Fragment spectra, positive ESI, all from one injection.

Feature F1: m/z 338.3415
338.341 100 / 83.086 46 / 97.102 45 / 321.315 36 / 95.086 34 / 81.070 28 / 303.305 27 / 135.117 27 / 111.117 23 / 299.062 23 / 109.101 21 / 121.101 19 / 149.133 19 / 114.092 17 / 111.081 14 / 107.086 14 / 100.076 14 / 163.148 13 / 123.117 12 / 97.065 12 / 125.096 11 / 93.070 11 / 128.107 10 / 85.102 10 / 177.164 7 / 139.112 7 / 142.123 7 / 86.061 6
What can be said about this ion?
Precursor loses NH3 to 321.315, H2O + NH3 to 303.305. Likely formula C22H43NO ([M+H]+, ion C22H44NO+). Likely class: Fatty Acyls. (p = 0.98). Retention 485 s.

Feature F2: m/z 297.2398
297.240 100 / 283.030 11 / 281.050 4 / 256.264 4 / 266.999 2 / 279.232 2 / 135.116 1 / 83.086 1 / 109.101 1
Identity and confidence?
Composition C16H34NaO3+; not identified further. This ion alone may not settle the call. Retention 499 s.

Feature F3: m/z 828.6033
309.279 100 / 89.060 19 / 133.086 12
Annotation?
[M+NH4]+ of C42H82O14; a weak lead is CCCCCCCCC=CCCCCCCCC(=O)OCCOCCOCCOCCOCCOCCOCCOCCOCCOCCOCCOCCO or something close to it. (p = 0.68). Retention 529 s.
Structure candidates for C42H82O14 [M+NH4]+, most likely first: 0.68 CCCCCCCCC=CCCCCCCCC(=O)OCCOCCOCCOCCOCCOCCOCCOCCOCCOCCOCCOCCO; 0.32 none of these

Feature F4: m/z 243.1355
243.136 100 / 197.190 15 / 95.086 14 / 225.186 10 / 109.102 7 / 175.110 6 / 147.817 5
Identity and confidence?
Best ion formula, uncertain: C14H20NaO2+. This scan alone may not settle the call. Retention 473 s.

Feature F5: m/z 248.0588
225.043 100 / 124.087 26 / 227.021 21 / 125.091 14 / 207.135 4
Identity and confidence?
Reads as siloxane background ion. (p = 0.95). Retention 464 s.

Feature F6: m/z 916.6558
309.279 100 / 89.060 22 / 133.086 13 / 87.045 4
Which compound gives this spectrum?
Likely CCCCCCCCC=CCCCCCCCC(=O)OCCOCCOCCOCCOCCOCCOCCOCCOCCOCCOCCOCCOCCOCCO or a close isomer (C46H90O16, [M+NH4]+). (p = 0.75). Retention 526 s.
Structure candidates for C46H90O16 [M+NH4]+, most likely first: 0.75 CCCCCCCCC=CCCCCCCCC(=O)OCCOCCOCCOCCOCCOCCOCCOCCOCCOCCOCCOCCOCCOCCO; 0.25 none of these

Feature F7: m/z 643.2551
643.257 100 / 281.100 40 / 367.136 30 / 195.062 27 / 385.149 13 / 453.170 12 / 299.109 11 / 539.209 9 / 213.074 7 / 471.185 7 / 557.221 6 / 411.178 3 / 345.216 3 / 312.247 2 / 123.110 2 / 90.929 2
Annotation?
Fragment formulas: 367.136 C16H24NaO8+, 281.100 C12H18NaO6+, 195.062 C8H12NaO4+. [M+Na]+ of C28H44O15, probably CC(O)CC(=O)OC(C)CC(=O)OC(C)CC(=O)OC(C)CC(=O)OC(C)CC(=O)OC(C)CC(=O)OC(C)CC(=O)O. Likely class: Carboxylic acids and derivatives. (p = 0.79). Retention 441 s.
Structure candidates for C28H44O15 [M+Na]+, most likely first: 0.79 CC(O)CC(=O)OC(C)CC(=O)OC(C)CC(=O)OC(C)CC(=O)OC(C)CC(=O)OC(C)CC(=O)OC(C)CC(=O)O; 0.21 none of these

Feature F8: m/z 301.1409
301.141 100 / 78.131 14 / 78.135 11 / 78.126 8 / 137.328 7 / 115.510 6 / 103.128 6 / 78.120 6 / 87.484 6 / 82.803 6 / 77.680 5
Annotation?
Best ion formula, uncertain: C16H22NaO4+. This scan alone may not settle the call. Retention 484 s.

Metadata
MS platform: Q Exactive
Treatment: no iron added
Material: siderophore standard mixture
Run type: standard
Dataset: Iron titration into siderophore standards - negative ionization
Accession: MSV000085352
